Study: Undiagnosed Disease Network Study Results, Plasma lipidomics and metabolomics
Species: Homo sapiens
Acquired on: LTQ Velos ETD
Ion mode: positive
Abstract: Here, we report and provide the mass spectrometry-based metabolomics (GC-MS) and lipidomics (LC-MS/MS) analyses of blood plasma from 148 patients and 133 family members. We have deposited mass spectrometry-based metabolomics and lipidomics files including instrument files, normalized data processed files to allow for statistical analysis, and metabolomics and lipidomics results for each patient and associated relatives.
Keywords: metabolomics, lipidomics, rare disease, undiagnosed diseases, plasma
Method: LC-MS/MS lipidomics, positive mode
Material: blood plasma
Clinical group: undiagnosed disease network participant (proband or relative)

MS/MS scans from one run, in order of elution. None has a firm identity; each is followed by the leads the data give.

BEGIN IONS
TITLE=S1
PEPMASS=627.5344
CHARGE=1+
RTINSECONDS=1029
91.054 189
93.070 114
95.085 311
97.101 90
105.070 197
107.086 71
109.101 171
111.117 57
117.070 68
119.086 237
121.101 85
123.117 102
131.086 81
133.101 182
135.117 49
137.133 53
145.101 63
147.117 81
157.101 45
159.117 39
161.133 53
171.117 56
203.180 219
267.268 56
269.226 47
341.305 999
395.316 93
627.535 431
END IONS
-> Ion formula probably C41H71O4+.
Fragment ions: 627.535: precursor | 395.316: C24H43O4+ | 341.305: C21H41O3+ | 269.226: C20H29+ | 267.268: C18H35O+ | 203.180: C15H23+ | 171.117: C13H15+ | 161.133: C12H17+ | 157.101: C12H13+ | 147.117: C11H15+ | 145.101: C11H13+ | 137.133: C10H17+ | 135.117: C10H15+ | 133.101: C10H13+ | 131.086: C10H11+ | 123.117: C9H15+ | 121.101: C9H13+ | 119.086: C9H11+ | 117.070: C9H9+ | 111.117: C8H15+ | 109.101: C8H13+ | 107.086: C8H11+ | 105.070: C8H9+ | 97.101: C7H13+ | 95.085: C7H11+ | 93.070: C7H9+ | 91.054: C7H7+

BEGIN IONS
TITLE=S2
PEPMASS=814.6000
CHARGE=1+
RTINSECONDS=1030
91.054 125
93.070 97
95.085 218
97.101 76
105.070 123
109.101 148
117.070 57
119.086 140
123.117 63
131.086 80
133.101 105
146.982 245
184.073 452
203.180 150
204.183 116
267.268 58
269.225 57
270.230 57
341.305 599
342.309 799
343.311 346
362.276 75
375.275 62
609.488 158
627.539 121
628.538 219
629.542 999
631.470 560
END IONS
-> Low-mass fragments fit 133.101 C10H13+, 131.086 C10H11+, 123.117 C9H15+, 119.086 C9H11+, 117.070 C9H9+, 109.101 C8H13+, 105.070 C8H9+, 97.101 C7H13+, 95.085 C7H11+, 93.070 C7H9+, 91.054 C7H7+.

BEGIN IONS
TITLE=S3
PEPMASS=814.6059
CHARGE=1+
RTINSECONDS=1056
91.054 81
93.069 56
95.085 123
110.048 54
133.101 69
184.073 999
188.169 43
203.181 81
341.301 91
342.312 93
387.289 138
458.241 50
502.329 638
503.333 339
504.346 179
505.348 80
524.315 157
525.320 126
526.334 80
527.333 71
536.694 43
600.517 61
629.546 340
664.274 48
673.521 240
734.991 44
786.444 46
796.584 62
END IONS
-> Low-mass fragments fit 133.101 C10H13+, 95.085 C7H11+, 93.069 C7H9+, 91.054 C7H7+.

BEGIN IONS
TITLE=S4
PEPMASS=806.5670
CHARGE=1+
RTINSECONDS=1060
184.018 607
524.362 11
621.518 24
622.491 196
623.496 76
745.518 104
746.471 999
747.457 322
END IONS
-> Ion formula probably C46H81NO8P+. Much of the strong signal is not assigned to this ion.

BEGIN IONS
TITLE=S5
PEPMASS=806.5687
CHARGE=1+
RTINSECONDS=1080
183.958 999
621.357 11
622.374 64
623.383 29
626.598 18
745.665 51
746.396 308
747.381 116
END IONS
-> Ion formula probably C46H81NO8P+. This scan alone may not settle the call. Much of the strong signal is not assigned to this ion.

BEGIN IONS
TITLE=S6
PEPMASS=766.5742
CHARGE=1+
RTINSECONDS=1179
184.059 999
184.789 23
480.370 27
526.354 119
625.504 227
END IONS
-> Ion formula probably C44H81NO7P+.

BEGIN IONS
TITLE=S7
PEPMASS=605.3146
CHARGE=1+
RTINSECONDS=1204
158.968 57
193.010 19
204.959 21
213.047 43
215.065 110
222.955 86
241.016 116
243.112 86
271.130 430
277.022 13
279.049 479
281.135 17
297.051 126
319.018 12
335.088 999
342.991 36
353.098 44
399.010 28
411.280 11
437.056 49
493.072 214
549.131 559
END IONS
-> The ion is C33H51O6P2+. This scan alone may not settle the call. Much of the strong signal is not assigned to this ion.

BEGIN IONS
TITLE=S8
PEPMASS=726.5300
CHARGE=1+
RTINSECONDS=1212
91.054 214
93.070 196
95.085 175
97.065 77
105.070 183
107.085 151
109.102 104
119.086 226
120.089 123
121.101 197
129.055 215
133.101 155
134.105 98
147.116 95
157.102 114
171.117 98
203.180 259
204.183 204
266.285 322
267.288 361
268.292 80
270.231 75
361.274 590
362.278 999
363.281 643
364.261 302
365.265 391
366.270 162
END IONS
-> Low-mass fragments fit 171.117 C13H15+, 157.102 C12H13+, 133.101 C10H13+, 129.055 C6H9O3+, 121.101 C9H13+, 119.086 C9H11+, 109.102 C8H13+, 107.085 C8H11+, 105.070 C8H9+, 97.065 C6H9O+, 95.085 C7H11+, 93.070 C7H9+, 91.054 C7H7+.

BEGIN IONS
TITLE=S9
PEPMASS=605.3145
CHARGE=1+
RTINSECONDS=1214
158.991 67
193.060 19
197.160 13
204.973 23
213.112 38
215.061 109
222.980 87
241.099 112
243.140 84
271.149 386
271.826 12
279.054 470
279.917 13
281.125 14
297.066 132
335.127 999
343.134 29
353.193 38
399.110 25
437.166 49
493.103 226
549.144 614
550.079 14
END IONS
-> The ion is C33H51O6P2+. This scan alone may not settle the call.

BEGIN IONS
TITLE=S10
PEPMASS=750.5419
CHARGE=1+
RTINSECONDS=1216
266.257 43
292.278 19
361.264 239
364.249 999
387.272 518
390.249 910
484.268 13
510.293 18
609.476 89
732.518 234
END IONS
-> Ion formula probably C43H77NO7P+. This scan alone may not settle the call.

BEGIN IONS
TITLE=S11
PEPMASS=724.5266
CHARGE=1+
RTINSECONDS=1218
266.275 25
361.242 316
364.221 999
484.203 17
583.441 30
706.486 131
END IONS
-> Ion formula probably C41H75NO7P+. This scan alone may not settle the call.

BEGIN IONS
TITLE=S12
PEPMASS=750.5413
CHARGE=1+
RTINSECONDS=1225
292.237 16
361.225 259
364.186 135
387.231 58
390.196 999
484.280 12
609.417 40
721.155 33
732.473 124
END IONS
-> Ion formula probably C43H77NO7P+. This scan alone may not settle the call.
Fragment ions: 390.196: C22H31O4P+• | 361.225: C21H31NO4+•

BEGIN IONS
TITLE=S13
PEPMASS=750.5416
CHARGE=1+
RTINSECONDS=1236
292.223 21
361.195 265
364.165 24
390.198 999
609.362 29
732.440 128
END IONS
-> The ion is C43H77NO7P+. This scan alone may not settle the call.
Fragment ions: 361.195: C28H25+

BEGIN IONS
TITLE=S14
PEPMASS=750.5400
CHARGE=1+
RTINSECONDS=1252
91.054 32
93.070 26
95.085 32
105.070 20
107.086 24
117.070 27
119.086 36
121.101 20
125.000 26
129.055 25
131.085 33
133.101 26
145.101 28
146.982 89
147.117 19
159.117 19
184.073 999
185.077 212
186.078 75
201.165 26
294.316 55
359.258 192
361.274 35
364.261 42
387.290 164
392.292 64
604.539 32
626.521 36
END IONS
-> Ion formula probably C43H77NO7P+.
Fragment ions: 392.292: C20H43NO4P+ | 387.290: C25H39O3+ | 364.261: C18H39NO4P+ | 359.258: C23H35O3+ | 294.316: C20H40N+ | 184.073: C5H15NO4P+

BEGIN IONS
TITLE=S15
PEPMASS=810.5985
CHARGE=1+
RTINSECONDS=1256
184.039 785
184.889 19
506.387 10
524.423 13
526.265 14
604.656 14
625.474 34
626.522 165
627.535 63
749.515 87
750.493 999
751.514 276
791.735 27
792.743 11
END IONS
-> Ion formula probably C46H85NO8P+.

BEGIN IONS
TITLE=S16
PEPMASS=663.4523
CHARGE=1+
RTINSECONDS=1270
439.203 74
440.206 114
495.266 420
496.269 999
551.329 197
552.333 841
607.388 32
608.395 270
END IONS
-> [M+H]+ of C42H63O4P, probably Tris(2,4-di-tert-butylphenyl)phosphate, CC(C)(C)c1ccc(OP(=O)(Oc2ccc(C(C)(C)C)cc2C(C)(C)C)Oc2ccc(C(C)(C)C)cc2C(C)(C)C)c(C(C)(C)C)c1.

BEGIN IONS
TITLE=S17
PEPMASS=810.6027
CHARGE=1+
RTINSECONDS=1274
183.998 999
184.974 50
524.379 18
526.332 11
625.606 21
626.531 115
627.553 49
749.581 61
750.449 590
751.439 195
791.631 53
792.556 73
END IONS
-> Ion formula probably C46H85NO8P+. This scan alone may not settle the call. Much of the strong signal is not assigned to this ion.

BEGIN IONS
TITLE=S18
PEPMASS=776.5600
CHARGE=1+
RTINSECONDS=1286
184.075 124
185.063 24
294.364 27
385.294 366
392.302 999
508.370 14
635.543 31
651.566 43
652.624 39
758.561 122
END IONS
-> Ion formula probably C45H79NO7P+. This scan alone may not settle the call.

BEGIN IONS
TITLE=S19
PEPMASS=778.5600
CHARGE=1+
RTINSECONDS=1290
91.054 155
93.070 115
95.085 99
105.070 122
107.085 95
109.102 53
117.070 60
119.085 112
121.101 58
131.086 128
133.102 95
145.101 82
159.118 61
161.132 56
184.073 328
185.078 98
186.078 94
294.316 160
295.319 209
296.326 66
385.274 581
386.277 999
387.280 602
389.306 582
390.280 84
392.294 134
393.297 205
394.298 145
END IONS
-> Low-mass fragments fit 145.101 C11H13+, 133.102 C10H13+, 131.086 C10H11+, 121.101 C9H13+, 119.085 C9H11+, 117.070 C9H9+, 109.102 C8H13+, 107.085 C8H11+, 105.070 C8H9+, 95.085 C7H11+, 93.070 C7H9+, 91.054 C7H7+.
